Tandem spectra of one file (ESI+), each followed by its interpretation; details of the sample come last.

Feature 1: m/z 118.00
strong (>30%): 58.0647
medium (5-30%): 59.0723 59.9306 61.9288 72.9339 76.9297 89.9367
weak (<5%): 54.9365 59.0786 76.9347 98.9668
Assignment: Likely inorganic or metal-containing ion. This scan alone may not settle the call. Estimated probability 0.78. It comes off at 16.8 min.

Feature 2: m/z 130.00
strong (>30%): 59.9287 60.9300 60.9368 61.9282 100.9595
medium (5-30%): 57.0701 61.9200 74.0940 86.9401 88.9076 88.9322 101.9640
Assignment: Likely inorganic or metal-containing ion. Estimated probability 0.80. It comes off at 16.8 min.

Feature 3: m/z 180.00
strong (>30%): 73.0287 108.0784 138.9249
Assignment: Likely inorganic or metal-containing ion. This scan alone may not settle the call. Estimated probability 0.78. It comes off at 16.8 min.

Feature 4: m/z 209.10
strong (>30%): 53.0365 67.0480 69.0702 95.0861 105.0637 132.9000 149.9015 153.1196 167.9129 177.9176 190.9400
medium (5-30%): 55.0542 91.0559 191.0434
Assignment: Likely inorganic or metal-containing ion. This scan alone may not settle the call. Estimated probability 0.78. The spectrum may be mixed. It comes off at 16.8 min.

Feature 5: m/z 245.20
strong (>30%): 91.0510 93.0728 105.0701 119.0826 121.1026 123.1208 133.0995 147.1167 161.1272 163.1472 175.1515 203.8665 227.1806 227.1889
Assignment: Likely inorganic or metal-containing ion. This scan alone may not settle the call. Estimated probability 0.78. It comes off at 16.8 min.

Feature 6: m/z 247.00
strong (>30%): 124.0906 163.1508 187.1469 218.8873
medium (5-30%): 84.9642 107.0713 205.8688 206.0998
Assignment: Likely inorganic or metal-containing ion. This scan alone may not settle the call. Estimated probability 0.78. It comes off at 16.8 min.

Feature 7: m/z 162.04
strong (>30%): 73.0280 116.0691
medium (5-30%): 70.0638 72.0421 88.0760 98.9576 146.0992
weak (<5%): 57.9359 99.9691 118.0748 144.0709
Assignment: No formula scored well. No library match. It comes off at 16.8 min.

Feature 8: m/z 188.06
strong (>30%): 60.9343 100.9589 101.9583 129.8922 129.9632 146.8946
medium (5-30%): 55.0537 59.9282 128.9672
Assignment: Likely inorganic or metal-containing ion. Estimated probability 0.80. It comes off at 16.8 min.

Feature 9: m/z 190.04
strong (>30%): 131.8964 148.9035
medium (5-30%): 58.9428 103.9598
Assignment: Likely inorganic or metal-containing ion. This scan alone may not settle the call. Estimated probability 0.78. It comes off at 16.8 min.

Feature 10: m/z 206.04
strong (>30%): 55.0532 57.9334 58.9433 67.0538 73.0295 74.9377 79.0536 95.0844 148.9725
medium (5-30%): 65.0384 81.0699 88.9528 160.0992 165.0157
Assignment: No formula scored well. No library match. It comes off at 16.8 min.

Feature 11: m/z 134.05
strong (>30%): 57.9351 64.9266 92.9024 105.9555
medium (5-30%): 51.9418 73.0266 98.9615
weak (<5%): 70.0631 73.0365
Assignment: Likely inorganic or metal-containing ion. Estimated probability 0.80. It comes off at 16.8 min.

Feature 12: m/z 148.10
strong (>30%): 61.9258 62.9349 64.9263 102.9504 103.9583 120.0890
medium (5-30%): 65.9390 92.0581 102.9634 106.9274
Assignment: Likely inorganic or metal-containing ion. Estimated probability 0.80. It comes off at 16.8 min.

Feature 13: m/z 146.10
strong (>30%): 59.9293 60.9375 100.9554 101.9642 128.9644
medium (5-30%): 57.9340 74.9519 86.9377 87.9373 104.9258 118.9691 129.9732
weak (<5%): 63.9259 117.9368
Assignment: Likely inorganic or metal-containing ion. Estimated probability 0.80. It comes off at 16.8 min.

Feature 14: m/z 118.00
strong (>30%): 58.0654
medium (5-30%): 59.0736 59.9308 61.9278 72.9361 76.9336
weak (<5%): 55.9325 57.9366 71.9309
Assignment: Likely inorganic or metal-containing ion. This scan alone may not settle the call. Estimated probability 0.78. It comes off at 16.9 min.

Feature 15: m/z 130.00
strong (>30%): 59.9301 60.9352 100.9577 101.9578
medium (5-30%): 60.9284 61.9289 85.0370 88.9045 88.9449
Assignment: Likely inorganic or metal-containing ion. Estimated probability 0.80. It comes off at 16.9 min.

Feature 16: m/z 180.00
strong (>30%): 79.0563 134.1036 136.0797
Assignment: Likely inorganic or metal-containing ion. This scan alone may not settle the call. Estimated probability 0.78. It comes off at 16.9 min.

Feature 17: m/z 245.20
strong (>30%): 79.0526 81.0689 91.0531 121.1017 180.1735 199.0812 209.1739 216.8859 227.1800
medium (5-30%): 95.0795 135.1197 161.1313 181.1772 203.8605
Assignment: Likely inorganic or metal-containing ion. This scan alone may not settle the call. Estimated probability 0.78. It comes off at 16.9 min.

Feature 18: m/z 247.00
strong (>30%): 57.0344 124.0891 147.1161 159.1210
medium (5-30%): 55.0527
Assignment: Likely inorganic or metal-containing ion. This scan alone may not settle the call. Estimated probability 0.78. It comes off at 16.9 min.

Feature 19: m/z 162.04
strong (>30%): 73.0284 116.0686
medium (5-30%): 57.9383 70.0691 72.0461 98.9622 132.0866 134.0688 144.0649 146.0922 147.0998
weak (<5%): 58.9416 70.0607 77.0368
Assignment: No formula scored well. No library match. It comes off at 16.9 min.

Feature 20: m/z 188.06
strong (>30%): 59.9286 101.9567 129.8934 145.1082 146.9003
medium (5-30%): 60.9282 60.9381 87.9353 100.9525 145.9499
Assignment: Likely inorganic or metal-containing ion. Estimated probability 0.80. It comes off at 16.9 min.

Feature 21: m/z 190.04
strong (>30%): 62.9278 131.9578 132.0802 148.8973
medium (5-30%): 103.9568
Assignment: Likely inorganic or metal-containing ion. This scan alone may not settle the call. Estimated probability 0.78. It comes off at 16.9 min.

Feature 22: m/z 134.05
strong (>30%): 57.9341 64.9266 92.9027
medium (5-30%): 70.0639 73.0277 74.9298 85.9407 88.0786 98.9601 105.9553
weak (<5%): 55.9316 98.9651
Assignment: Likely inorganic or metal-containing ion. Estimated probability 0.80. It comes off at 16.9 min.

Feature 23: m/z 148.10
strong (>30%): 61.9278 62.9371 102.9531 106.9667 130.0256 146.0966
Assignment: Likely inorganic or metal-containing ion. This scan alone may not settle the call. Estimated probability 0.78. It comes off at 16.9 min.

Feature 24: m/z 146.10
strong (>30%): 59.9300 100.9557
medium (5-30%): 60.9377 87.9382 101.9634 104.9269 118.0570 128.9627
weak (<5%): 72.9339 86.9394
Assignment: Likely inorganic or metal-containing ion. Estimated probability 0.80. It comes off at 16.9 min.

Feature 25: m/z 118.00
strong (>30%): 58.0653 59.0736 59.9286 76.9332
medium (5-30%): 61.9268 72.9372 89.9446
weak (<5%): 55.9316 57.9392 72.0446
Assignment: Likely inorganic or metal-containing ion. This scan alone may not settle the call. Estimated probability 0.78. It comes off at 16.9 min.

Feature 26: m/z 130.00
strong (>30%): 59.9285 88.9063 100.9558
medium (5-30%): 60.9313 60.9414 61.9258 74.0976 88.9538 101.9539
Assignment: Likely inorganic or metal-containing ion. Estimated probability 0.80. It comes off at 16.9 min.

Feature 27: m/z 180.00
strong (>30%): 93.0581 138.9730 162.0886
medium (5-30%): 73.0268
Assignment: Likely inorganic or metal-containing ion. This scan alone may not settle the call. Estimated probability 0.78. It comes off at 16.9 min.

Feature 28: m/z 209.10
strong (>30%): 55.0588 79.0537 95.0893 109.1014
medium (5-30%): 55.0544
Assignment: Likely inorganic or metal-containing ion. This scan alone may not settle the call. Estimated probability 0.78. It comes off at 16.9 min.

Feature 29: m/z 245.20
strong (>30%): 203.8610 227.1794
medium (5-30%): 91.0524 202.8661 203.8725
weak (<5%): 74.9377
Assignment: Likely inorganic or metal-containing ion. This scan alone may not settle the call. Estimated probability 0.78. The spectrum may be mixed. It comes off at 16.9 min.

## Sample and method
Sample origin: Mus musculus
MS platform: ABI Sciex 5600 TripleTOF
Preparation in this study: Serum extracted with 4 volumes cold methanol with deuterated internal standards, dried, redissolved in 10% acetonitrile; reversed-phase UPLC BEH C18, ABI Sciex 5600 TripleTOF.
Sample metadata: genotype: wild type; material: serum; treatment: PCB126; chromatography: Reversed phase; ACQUITY UPLC BEH C18 (100 x 2.1mm,1.7um)
Dataset: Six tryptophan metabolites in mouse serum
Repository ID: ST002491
